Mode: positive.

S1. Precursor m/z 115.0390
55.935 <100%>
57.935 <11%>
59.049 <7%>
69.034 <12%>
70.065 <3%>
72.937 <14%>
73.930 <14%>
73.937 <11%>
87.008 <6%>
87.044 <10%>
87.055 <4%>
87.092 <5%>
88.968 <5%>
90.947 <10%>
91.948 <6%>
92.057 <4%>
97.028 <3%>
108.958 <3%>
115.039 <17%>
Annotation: Likely formula C5H6O3 ([M+H]+, ion C5H7O3+). Some main peaks are unassigned, so the spectrum may be mixed. Observed at 405 s.

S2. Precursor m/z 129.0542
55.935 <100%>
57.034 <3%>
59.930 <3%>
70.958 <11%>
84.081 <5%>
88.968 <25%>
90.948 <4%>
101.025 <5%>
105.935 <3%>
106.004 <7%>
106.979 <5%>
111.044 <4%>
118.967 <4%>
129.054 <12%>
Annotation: Ion formula probably C6H9O3+. Some main peaks are unassigned, so the spectrum may be mixed. Observed at 405 s.

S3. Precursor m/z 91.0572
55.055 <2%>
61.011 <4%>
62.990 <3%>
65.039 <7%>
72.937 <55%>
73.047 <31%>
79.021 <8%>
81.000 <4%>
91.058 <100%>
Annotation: Losses from the precursor: H2O to 73.047. Observed at 406 s.

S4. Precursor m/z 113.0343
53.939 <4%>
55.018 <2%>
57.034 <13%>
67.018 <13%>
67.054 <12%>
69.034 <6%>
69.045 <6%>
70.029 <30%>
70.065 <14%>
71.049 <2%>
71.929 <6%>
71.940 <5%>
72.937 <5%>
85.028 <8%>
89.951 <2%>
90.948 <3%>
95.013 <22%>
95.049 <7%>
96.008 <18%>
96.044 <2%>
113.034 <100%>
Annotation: Likely formula C4H4N2O2 ([M+H]+, ion C4H5N2O2+). Observed at 406 s.

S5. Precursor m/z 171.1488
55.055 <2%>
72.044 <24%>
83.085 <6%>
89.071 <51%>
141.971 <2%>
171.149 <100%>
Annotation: Likely formula C9H18N2O ([M+H]+, ion C9H19N2O+). Observed at 408 s.
Structure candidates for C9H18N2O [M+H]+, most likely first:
3-Cyclohexyl-1,1-dimethylurea, CN(C)C(=O)NC1CCCCC1 (0.28)
something else (0.72)
Assigned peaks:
72.044 C3H6NO+ (C6H13N lost)
83.085 C6H11+ (C3H8N2O lost)
89.071 C3H9N2O+ (C6H10 lost)
171.149 precursor

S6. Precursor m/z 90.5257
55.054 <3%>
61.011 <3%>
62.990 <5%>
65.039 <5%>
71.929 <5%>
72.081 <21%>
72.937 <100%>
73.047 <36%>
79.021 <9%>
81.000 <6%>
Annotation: Not annotated. Observed at 409 s.

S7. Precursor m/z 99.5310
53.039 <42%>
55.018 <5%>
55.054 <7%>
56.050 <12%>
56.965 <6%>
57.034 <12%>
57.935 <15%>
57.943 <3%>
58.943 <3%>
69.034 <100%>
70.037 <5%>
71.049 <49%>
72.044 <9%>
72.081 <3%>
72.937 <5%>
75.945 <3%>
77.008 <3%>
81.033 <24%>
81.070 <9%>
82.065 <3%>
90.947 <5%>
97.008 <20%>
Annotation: Unassigned. Observed at 410 s.

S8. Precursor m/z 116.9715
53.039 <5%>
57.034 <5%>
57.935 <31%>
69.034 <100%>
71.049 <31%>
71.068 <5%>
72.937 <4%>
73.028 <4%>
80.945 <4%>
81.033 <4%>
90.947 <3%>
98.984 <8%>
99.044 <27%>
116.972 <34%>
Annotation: Reads as inorganic or metal-containing ion. A better scan would help confirm this. Observed at 410 s.

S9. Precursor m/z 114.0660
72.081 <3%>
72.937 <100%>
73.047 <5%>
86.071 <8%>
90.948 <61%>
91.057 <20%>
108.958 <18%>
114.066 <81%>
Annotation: Ion formula C4H8N3O+; adduct and structure open. May be an in-source fragment. Some main peaks are unassigned, so the spectrum may be mixed. Observed at 411 s.

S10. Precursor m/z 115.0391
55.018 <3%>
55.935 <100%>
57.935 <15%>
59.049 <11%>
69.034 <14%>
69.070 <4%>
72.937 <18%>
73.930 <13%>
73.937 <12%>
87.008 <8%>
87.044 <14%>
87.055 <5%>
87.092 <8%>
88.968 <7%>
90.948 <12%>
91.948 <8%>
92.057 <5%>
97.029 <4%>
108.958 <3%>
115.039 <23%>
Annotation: Ion formula C5H7O3+; adduct and structure open. A better scan would help confirm this. Some main peaks are unassigned, so the spectrum may be mixed. Observed at 411 s.

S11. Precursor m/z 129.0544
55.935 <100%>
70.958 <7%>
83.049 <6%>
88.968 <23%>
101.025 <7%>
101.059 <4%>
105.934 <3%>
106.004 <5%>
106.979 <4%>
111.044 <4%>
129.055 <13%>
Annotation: Ion formula probably C6H9O3+. Observed at 412 s.

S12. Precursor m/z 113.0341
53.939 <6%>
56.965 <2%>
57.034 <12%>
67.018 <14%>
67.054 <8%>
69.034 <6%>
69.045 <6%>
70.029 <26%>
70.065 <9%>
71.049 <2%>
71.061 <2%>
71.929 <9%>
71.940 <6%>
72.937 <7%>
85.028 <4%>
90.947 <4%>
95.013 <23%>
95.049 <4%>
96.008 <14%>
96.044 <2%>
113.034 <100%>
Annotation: Likely formula C4H4N2O2 ([M+H]+, ion C4H5N2O2+). Observed at 413 s.

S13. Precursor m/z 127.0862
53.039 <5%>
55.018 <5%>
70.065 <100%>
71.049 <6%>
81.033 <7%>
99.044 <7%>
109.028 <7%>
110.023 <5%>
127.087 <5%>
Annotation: Ion formula probably C6H11N2O+. May be an in-source fragment. Observed at 423 s.
Assigned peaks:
53.039 C4H5+ (C2H6N2O lost)
55.018 C3H3O+ (C3H8N2 lost)
70.065 C4H8N+ (C2H3NO lost)
71.049 C4H7O+ (C2H4N2 lost)
81.033 C5H5O+ (CH6N2 lost)
127.087 precursor

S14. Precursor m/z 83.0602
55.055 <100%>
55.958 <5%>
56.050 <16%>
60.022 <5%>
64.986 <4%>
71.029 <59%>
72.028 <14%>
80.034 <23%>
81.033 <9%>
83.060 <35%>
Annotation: Likely formula C4H6N2 ([M+H]+, ion C4H7N2+). Observed at 425 s.

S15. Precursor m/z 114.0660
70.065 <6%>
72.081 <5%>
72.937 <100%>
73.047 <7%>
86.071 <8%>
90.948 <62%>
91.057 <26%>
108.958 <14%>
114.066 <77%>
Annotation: Ion formula probably C4H8N3O+. May be an in-source fragment. Some main peaks are unassigned, so the spectrum may be mixed. Observed at 425 s.

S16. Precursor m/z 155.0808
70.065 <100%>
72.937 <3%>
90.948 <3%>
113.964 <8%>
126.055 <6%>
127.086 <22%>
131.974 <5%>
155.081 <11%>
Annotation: Tentatively Cyclo-prolylglycine, O=C1NCC(=O)N2CCCC12 or a related isomer (C7H10N2O2, [M+H]+). Likely class: Carboxylic acids and derivatives. Observed at 426 s.
Structure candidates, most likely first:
Cyclo-prolylglycine, O=C1NCC(=O)N2CCCC12 as [M+H]+ (0.54)
Glycyl-L-proline, NCC(=O)N1CCCC1C(=O)O as [M+H-H2O]+ (0.04)
something else (0.42)
Assigned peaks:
70.065 C4H8N+ (C3H3NO2 lost)
126.055 C6H8NO2+ (CH3N lost)
127.086 C6H11N2O+ (CO lost)
155.081 precursor

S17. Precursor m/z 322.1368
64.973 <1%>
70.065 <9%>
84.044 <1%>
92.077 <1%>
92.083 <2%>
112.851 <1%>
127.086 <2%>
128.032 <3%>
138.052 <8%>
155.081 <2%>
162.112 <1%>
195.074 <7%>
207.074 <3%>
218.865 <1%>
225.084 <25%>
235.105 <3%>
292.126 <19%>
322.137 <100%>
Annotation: Likely Ser-Pro-Pro, NC(CO)C(=O)N1CCCC1C(=O)N1CCCC1C(=O)O or a close isomer (C13H21N3O5, [M+Na]+). Observed at 432 s.
Structure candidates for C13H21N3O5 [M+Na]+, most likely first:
Ser-Pro-Pro, NC(CO)C(=O)N1CCCC1C(=O)N1CCCC1C(=O)O (0.71)
something else (0.29)
Assigned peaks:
70.065 C4H8N+
84.044 C4H6NO+
127.086 C6H11N2O+
128.032 C3H7NNaO3+
138.052 C5H9NNaO2+
155.081 C7H11N2O2+
162.112 C7H16NO3+
195.074 C7H12N2NaO3+
207.074 C8H12N2NaO3+
225.084 C8H14N2NaO4+ (C5H7NO lost)
235.105 C10H16N2NaO3+ (C3H5NO2 lost)
292.126 C12H19N3NaO4+ (CH2O lost)
322.137 precursor

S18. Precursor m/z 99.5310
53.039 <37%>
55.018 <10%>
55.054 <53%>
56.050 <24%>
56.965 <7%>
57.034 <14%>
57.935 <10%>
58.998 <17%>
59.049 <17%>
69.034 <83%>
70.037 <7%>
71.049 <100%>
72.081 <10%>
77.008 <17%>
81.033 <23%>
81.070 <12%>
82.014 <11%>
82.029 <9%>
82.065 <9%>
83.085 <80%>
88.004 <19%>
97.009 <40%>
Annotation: Not annotated. Observed at 437 s.

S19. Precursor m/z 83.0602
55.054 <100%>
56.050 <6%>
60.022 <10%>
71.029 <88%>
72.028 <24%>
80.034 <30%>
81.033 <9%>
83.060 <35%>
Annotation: Likely formula C4H6N2 ([M+H]+, ion C4H7N2+). Observed at 440 s.

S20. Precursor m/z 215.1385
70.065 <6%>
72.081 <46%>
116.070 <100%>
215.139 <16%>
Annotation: Likely Valylproline, CC(C)C(N)C(=O)N1CCCC1C(=O)O or a close isomer (C10H18N2O3, [M+H]+). Likely class: Carboxylic acids and derivatives. Observed at 441 s.
Structure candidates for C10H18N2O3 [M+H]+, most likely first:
Valylproline, CC(C)C(N)C(=O)N1CCCC1C(=O)O (0.77)
something else (0.23)
Assigned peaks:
70.065 C4H8N+
72.081 C4H10N+
116.070 C5H10NO2+ (C5H9NO lost)
215.139 precursor

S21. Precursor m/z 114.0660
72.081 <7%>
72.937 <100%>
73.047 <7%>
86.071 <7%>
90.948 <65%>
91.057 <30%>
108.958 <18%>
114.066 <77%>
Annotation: Ion formula probably C4H8N3O+. May be an in-source fragment. Some main peaks are unassigned, so the spectrum may be mixed. Observed at 441 s.

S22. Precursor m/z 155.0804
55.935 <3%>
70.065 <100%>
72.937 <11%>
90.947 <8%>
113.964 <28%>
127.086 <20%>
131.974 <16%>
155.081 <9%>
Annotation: Likely formula C7H10N2O2 ([M+H]+, ion C7H11N2O2+). Observed at 441 s.
Structure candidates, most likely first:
Cyclo-prolylglycine, O=C1NCC(=O)N2CCCC12 as [M+H]+ (0.26)
3-prop-2-enylpiperazine-2,5-dione, C=CCC1NC(=O)CNC1=O as [M+H]+ (0.04)
Glycyl-L-proline, NCC(=O)N1CCCC1C(=O)O as [M+H-H2O]+ (0.03)
something else (0.67)
Assigned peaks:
70.065 C4H8N+ (C3H3NO2 lost)
127.086 C6H11N2O+ (CO lost)
155.081 precursor

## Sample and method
Species: Homo sapiens
Method: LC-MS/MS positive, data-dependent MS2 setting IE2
Material: saliva
Dataset: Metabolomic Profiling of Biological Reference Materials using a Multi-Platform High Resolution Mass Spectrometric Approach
Keywords: Metabolomics, Biofluid
MassIVE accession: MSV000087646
